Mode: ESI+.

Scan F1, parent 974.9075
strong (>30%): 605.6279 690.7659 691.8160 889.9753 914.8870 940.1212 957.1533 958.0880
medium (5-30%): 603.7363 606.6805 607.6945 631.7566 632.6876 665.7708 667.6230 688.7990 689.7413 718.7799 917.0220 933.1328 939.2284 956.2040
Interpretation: Best ion formula, uncertain: C62H120NO6+. RT 72.4 min.

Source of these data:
Species: Homo sapiens
Instrument: LTQ Orbitrap Velos
Sample metadata: material: primary human airway epithelial cells; treatment: icMERS-CoV infection; extract: MPLEx chloroform/methanol, organic phase; method: lipidomics, positive mode, LTQ Orbitrap Velos, HSS T3 column; time: 0 h
Data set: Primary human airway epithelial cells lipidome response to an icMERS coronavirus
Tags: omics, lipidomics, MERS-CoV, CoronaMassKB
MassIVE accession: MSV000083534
